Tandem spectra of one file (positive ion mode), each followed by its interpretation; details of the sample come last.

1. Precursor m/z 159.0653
95.086; 1000
159.065; 968 C7H11O4+ (precursor)
141.091; 522
89.060; 517 C4H9O2+ (loss of C3H2O2)
90.977; 510
113.096; 455
57.034; 418 C3H5O+
103.075; 391 C5H11O2+ (loss of C2O2)
81.070; 381 C6H9+ (loss of CH2O4)
123.081; 286
99.044; 256 C5H7O2+ (loss of C2H4O2)
71.086; 251 C5H11+ (loss of C2O4)
117.055; 238 C5H9O3+ (loss of C2H2O)
71.049; 214 C4H7O+ (loss of C3H4O3)
Annotation: C7H11O4+; most likely C7H10O4 as [M+H]+. No structure assigned. Confidence 0.83. Eluted at 2.2 min.

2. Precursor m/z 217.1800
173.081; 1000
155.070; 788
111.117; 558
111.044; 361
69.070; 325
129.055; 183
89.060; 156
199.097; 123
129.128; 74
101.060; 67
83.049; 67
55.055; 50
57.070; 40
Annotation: C12H25O3+; most likely C12H24O3 as [M+H]+. No structure assigned. Eluted at 2.2 min.

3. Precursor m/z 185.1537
167.107; 1000
107.086; 889 C8H11+ (loss of C3H10O2)
69.070; 810 C5H9+
83.086; 806 C6H11+
139.112; 740 C9H15O+ (loss of C2H6O)
121.101; 661 C9H13+ (loss of C2H8O2)
185.154; 594 C11H21O2+ (precursor)
149.133; 578 C11H17+ (loss of 2 H2O)
167.143; 513 C11H19O+ (loss of H2O)
97.101; 511 C7H13+ (loss of C4H8O2)
149.096; 390
125.096; 373 C8H13O+ (loss of C3H8O)
109.101; 309 C8H13+ (loss of C3H8O2)
97.065; 274 C6H9O+ (loss of C5H12O)
Annotation: The ion is C11H21O2+. Confidence 1.00. Eluted at 2.2 min.

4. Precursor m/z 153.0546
111.044; 1000 C6H7O2+ (loss of C2H2O)
125.060; 908 C7H9O2+ (loss of CO)
153.055; 830 C8H9O3+ (precursor)
135.117; 452
109.101; 351
107.086; 345
121.028; 285 C7H5O2+ (loss of CH4O)
97.065; 254 C6H9O+ (loss of C2O2)
93.070; 252
95.086; 171
135.081; 157
125.096; 152
93.034; 147 C6H5O+ (loss of C2H4O2)
97.029; 124 C5H5O2+ (loss of C3H4O)
Annotation: C8H9O3+; most likely C8H8O3 as [M+H]+. No structure assigned. Confidence 0.75. Eluted at 2.2 min.

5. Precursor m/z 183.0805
105.034; 1000 C7H5O+ (loss of C6H6)
183.081; 515 C13H11O+ (precursor)
95.086; 123
123.117; 98
123.080; 90
109.101; 87
98.984; 81
137.133; 79
165.128; 76
81.070; 70
165.091; 64
137.096; 63
127.016; 59
147.117; 50
Annotation: Tentatively Benzophenone, O=C(c1ccccc1)c1ccccc1 or a related isomer (C13H10O, [M+H]+). Confidence 0.50. Eluted at 2.3 min.
Candidates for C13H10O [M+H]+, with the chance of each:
0.36 Benzophenone, O=C(c1ccccc1)c1ccccc1
0.64 other

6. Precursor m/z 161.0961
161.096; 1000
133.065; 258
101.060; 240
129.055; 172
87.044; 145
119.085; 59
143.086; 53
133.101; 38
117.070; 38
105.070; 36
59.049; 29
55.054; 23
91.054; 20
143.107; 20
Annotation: The ion is C11H13O+. Eluted at 2.3 min.

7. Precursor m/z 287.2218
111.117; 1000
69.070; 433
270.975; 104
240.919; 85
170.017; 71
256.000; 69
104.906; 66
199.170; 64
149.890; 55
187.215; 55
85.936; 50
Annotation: Tentative formulas, best first: C16H31O4+ 0.67. If right, neutral C16H30O4, [M+H]+. Assuming C16H31O4+: main product ions: 199.170 C12H23O2+, 111.117 C8H15+, 69.070 C5H9+. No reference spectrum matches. Eluted at 2.3 min.

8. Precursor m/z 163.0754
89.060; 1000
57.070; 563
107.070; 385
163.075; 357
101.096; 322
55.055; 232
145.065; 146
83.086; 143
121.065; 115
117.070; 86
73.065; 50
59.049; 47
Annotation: The ion is C10H11O2+. Eluted at 2.3 min.

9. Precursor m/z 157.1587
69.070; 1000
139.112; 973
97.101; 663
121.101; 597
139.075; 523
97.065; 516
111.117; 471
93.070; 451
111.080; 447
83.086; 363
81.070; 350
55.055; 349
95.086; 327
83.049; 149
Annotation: C10H21O+; most likely C10H20O as [M+H]+. No structure assigned. Eluted at 2.3 min.

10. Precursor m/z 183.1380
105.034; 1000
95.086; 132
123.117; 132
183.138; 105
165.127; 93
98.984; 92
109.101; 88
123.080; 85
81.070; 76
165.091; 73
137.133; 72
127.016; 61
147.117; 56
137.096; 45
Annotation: C11H19O2+; most likely C11H18O2 as [M+H]+. No structure assigned. Some main peaks are unassigned, so the spectrum may be mixed. Eluted at 2.3 min.

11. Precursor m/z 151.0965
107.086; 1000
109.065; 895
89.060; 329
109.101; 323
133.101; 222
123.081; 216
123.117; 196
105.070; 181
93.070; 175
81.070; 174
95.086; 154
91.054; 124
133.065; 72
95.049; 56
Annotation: C6H15O4+; most likely C6H14O4 as [M+H]+. No structure assigned. Some main peaks are unassigned, so the spectrum may be mixed. Eluted at 2.3 min.

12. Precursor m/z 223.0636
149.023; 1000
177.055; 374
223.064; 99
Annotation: Likely calcium adduct ion: CaC10H15O3+. Confidence 0.57. Eluted at 2.3 min.

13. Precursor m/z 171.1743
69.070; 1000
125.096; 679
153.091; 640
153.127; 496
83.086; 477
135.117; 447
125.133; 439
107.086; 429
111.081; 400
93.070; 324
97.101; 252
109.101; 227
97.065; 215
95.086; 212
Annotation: C11H23O+; most likely C11H22O as [M+H]+. No structure assigned. Eluted at 2.4 min.

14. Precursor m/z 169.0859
107.086; 1000 C8H11+ (loss of CH2O3)
151.112; 514
123.117; 385
109.101; 285
109.065; 184 C7H9O+ (loss of C2H4O2)
81.070; 176 C6H9+ (loss of C3H4O3)
133.101; 168
93.070; 168 C7H9+ (loss of C2H4O3)
95.086; 157 C7H11+ (loss of C2H2O3)
123.081; 94 C8H11O+ (loss of CH2O2)
169.086; 85 C9H13O3+ (precursor)
105.070; 51 C8H9+ (loss of CH2O2 + H2O)
67.054; 47 C5H7+
Annotation: C9H13O3+; most likely C9H12O3 as [M+H]+. No structure assigned. Confidence 0.76. Eluted at 2.4 min.

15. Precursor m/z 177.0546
149.023; 1000 C8H5O3+ (loss of C2H4)
159.081; 127
101.060; 115
131.086; 77
117.070; 50
95.086; 46
159.117; 42
Annotation: Tentatively Monoethyl phthalate, CCOC(=O)c1ccccc1C(=O)O or a related isomer (C10H10O4, [M+H-H2O]+). Confidence 0.60. Eluted at 2.4 min.
Candidates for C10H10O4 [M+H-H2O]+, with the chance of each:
0.27 Monoethyl phthalate, CCOC(=O)c1ccccc1C(=O)O
0.73 other

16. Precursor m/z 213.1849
69.070; 1000 C5H9+
195.138; 956
177.164; 638 C13H21+ (loss of 2 H2O)
97.101; 620 C7H13+
83.086; 593 C6H11+
139.075; 450
57.070; 410 C4H9+
153.091; 401
195.174; 378 C13H23O+ (loss of H2O)
135.117; 374 C10H15+ (loss of C3H10O2)
121.101; 339
213.185; 332 C13H25O2+ (precursor)
95.086; 297 C7H11+
109.101; 290 C8H13+
Annotation: C13H25O2+; most likely C13H24O2 as [M+H]+. No structure assigned. Confidence 0.82. Eluted at 2.4 min.

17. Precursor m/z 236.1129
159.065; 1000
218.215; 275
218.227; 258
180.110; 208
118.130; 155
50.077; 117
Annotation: Tentatively triacetin, CC(=O)OCC(COC(C)=O)OC(C)=O (C9H14O6, [M+NH4]+). Eluted at 2.4 min.

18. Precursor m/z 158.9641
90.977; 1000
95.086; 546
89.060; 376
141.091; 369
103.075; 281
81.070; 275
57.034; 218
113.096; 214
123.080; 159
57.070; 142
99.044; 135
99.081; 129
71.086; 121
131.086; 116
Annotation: No confident formula. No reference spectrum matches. Eluted at 2.4 min.

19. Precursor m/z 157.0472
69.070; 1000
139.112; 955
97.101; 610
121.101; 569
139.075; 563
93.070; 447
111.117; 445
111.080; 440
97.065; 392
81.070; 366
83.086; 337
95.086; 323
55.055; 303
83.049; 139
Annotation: Ion formula probably C5H10NaO4+. Some main peaks are unassigned, so the spectrum may be mixed. Eluted at 2.5 min.

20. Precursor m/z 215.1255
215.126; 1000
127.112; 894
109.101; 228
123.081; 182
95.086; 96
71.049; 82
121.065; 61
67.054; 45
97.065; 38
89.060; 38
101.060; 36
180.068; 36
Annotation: Tentative formulas, best first: C9H20NaO4+ 0.25. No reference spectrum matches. Eluted at 2.5 min.

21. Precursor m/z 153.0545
111.044; 1000 C6H7O2+ (loss of C2H2O)
125.060; 958 C7H9O2+ (loss of CO)
153.055; 916 C8H9O3+ (precursor)
135.117; 358
107.086; 335
109.101; 324
121.029; 300 C7H5O2+ (loss of CH4O)
97.065; 271 C6H9O+ (loss of C2O2)
93.070; 253
135.081; 175
95.086; 167
111.081; 145
125.096; 126
93.034; 122 C6H5O+ (loss of C2H4O2)
Annotation: C8H9O3+; most likely C8H8O3 as [M+H]+. No structure assigned. Confidence 0.74. Eluted at 2.6 min.

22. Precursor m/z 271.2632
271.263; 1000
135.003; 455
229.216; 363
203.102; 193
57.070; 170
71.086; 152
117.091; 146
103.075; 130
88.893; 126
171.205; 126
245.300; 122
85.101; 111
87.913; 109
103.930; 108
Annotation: C17H35O2+; most likely C17H34O2 as [M+H]+. No structure assigned. Eluted at 2.6 min.

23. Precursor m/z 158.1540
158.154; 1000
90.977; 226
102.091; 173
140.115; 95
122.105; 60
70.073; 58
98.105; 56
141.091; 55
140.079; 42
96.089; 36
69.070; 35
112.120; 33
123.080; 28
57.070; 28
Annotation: Ion formula probably C9H20NO+. Eluted at 2.6 min.

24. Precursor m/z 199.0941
111.117; 1000
69.070; 801 C5H9+
199.094; 365 C8H16NaO4+ (precursor)
83.086; 223 C6H11+
97.101; 182 C7H13+
163.148; 135
181.159; 108
55.055; 103 C4H7+
121.101; 102
181.123; 101
123.081; 93 C8H11O+ (loss of H5NaO3)
57.070; 87 C4H9+
153.127; 68
123.117; 68
Annotation: Ion formula probably C8H16NaO4+. Confidence 0.77. Eluted at 2.8 min.

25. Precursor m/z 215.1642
127.112; 1000 C8H15O+ (loss of C4H8O2)
109.101; 258 C8H13+
123.080; 188
71.049; 112 C4H7O+
95.086; 107 C7H11+
97.065; 66 C6H9O+
147.039; 56
173.117; 53 C9H17O3+ (loss of C3H6)
55.055; 45 C4H7+
129.055; 44 C6H9O3+ (loss of C6H14)
139.860; 41
Annotation: C12H23O3+; most likely C12H22O3 as [M+H]+. No structure assigned. Confidence 0.89. Eluted at 2.9 min.

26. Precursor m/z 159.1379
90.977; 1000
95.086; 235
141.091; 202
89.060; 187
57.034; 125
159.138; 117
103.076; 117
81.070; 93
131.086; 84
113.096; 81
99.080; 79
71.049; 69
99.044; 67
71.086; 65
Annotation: C9H19O2+; most likely C9H18O2 as [M+H]+. No structure assigned. Eluted at 3.0 min.

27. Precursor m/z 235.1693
235.169; 1000 C15H23O2+ (precursor)
179.107; 133 C11H15O2+ (loss of C4H8)
57.070; 51 C4H9+
101.060; 47 C5H9O2+
217.195; 46
123.044; 44 C7H7O2+
95.086; 25 C7H11+
175.149; 23 C13H19+ (loss of C2H4O2)
61.973; 19
190.813; 17
105.104; 17
218.111; 17
137.816; 16
53.908; 15
Annotation: C15H23O2+; most likely C15H22O2 as [M+H]+. No structure assigned. This scan alone may not settle the call. Confidence 0.89. Eluted at 3.0 min.
Candidates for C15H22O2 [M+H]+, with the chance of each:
0.47 3,5-Ditert-butyl-4-hydroxybenzaldehyde, CC(C)(C)c1cc(C=O)cc(C(C)(C)C)c1O
0.15 3,5-Di-tert-butylsalicylaldehyde, CC(C)(C)c1cc(C=O)c(O)c(C(C)(C)C)c1
0.03 6-tert-butyl-2,2,4-trimethyl-3H-1-benzofuran-5-ol, Cc1c(O)c(C(C)(C)C)cc2c1CC(C)(C)O2
0.35 other

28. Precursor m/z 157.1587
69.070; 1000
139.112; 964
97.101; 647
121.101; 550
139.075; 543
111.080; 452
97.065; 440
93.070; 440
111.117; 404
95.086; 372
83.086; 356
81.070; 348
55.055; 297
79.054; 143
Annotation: C10H21O+; most likely C10H20O as [M+H]+. No structure assigned. Eluted at 3.0 min.

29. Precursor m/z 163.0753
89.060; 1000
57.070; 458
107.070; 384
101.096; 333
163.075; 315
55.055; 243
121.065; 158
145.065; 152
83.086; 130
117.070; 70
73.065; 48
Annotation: The ion is C10H11O2+. Eluted at 3.1 min.

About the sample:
Instrument: Q Exactive HF
Preparation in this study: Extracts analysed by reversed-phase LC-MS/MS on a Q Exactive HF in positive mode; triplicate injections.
Method: positive mode LC-MS/MS, Q Exactive HF
Run type: pooled QC
Study: DOM Interlab-LCMS 2021 - Lab24
Repository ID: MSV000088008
